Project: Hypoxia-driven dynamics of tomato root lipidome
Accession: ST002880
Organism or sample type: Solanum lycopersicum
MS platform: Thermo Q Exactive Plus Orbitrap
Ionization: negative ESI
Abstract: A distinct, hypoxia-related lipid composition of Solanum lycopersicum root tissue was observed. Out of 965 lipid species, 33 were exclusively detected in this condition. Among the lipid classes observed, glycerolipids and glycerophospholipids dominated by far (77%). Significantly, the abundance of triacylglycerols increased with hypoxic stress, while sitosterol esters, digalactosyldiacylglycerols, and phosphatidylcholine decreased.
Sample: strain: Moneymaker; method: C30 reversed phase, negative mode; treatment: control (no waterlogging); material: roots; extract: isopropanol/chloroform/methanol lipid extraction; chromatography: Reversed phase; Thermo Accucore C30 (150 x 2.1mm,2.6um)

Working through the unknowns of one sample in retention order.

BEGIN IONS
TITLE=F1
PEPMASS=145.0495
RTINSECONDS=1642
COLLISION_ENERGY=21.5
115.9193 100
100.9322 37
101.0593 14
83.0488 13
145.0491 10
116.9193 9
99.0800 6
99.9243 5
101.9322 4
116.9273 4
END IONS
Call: Reads as inorganic or metal-containing ion. The spectrum may be mixed.

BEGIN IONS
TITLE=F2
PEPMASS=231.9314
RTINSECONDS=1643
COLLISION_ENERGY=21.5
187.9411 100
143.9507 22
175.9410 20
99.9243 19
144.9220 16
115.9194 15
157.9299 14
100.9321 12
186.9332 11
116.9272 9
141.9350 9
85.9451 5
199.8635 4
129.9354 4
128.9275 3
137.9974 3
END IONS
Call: Reads as inorganic or metal-containing ion.

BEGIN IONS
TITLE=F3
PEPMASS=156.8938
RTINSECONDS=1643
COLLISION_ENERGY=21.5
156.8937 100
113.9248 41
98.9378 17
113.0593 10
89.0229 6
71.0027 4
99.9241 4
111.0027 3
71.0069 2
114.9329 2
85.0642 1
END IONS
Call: Reads as inorganic or metal-containing ion. The spectrum may be mixed.

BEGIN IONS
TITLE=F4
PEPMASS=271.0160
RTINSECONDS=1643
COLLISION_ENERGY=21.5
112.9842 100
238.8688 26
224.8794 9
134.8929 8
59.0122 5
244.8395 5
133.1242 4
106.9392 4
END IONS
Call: Reads as inorganic or metal-containing ion.

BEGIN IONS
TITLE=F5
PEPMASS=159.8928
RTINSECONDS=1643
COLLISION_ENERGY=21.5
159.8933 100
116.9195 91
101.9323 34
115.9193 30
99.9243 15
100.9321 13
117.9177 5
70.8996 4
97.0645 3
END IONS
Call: Reads as inorganic or metal-containing ion. The spectrum may be mixed.

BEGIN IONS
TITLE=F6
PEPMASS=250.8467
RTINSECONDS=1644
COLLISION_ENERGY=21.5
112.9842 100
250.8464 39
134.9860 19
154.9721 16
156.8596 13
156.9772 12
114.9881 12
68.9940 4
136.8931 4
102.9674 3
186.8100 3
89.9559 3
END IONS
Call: Reads as inorganic or metal-containing ion. The spectrum may be mixed.

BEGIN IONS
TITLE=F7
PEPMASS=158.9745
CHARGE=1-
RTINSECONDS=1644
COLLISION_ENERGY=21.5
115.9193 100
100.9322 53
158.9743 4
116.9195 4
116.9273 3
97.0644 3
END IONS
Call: Reads as inorganic or metal-containing ion.

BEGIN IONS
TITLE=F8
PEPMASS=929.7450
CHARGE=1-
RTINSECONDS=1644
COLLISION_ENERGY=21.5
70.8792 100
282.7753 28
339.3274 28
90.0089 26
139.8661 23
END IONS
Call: Ion formula probably C57H101O9-. Much of the strong signal is not assigned to this ion.
